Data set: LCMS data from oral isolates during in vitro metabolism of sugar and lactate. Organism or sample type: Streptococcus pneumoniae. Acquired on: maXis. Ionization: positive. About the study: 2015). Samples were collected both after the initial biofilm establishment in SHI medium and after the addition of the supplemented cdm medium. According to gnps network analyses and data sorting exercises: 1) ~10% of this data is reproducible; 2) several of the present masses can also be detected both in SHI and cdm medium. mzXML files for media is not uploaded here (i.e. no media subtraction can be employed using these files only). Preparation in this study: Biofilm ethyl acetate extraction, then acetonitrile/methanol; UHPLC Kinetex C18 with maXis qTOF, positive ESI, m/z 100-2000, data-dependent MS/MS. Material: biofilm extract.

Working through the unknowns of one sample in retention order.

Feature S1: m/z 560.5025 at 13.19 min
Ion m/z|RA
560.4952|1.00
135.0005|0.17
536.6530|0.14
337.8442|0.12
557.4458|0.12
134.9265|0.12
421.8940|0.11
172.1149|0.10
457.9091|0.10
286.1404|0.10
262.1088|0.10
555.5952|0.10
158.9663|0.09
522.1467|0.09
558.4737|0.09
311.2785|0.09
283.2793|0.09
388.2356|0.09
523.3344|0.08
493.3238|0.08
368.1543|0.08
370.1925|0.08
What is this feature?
Ion formula C34H67NNaO3+; adduct and structure open. Another ion of the same compound would help confirm this.

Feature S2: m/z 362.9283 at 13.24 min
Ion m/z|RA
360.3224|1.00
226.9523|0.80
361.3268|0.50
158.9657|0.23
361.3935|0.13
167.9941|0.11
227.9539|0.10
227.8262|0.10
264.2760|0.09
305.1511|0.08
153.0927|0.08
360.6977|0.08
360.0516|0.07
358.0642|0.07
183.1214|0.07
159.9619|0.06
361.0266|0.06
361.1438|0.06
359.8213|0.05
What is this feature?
Reads as inorganic or metal-containing ion. A better scan would help confirm this. Estimated probability 0.70.

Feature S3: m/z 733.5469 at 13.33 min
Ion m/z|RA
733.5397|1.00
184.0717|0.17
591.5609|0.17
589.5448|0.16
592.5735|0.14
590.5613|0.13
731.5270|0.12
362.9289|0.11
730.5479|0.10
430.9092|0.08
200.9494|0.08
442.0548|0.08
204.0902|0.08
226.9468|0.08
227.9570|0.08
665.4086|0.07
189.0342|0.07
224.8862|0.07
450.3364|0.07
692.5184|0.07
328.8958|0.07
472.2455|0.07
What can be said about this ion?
Tentative composition C39H78N2O8P+. Another ion of the same compound would help confirm this.

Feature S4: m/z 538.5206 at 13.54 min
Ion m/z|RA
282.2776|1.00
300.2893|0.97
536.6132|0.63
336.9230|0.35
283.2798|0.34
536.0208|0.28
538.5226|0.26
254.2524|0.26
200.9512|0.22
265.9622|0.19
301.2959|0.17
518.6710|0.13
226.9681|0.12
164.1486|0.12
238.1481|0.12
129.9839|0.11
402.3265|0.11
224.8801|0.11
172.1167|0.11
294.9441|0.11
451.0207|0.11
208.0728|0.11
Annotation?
Tentative composition C34H68NO3+. Some main peaks are unassigned, so the spectrum may be mixed.

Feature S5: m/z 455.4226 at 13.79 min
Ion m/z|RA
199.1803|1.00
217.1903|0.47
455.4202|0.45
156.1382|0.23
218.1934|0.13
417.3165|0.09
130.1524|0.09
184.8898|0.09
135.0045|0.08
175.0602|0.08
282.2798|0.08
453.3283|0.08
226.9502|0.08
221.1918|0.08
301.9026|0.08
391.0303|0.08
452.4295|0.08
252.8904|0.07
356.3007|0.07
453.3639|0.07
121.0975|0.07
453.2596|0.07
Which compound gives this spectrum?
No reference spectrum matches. Candidate ion formulas, none certain: C27H55N2O3+ (score 0.37, explains 46%).

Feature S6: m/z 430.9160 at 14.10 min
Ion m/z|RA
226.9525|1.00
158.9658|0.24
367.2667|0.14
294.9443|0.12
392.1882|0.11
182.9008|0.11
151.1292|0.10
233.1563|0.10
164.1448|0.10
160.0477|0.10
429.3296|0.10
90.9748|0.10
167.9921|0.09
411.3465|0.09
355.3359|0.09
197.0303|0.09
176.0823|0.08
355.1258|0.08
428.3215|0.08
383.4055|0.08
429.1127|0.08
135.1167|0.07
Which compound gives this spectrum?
Reads as inorganic or metal-containing ion. A better scan would help confirm this. Estimated probability 0.69.

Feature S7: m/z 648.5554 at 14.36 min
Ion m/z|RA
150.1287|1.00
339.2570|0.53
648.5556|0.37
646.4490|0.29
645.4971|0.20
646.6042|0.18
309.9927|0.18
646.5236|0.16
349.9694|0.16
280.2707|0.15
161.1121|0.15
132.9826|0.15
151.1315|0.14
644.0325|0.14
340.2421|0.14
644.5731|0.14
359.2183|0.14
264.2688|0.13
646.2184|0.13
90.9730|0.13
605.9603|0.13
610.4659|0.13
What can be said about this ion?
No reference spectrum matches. Formula: undetermined. Low-mass fragments fit 150.1287 C10H16N+.
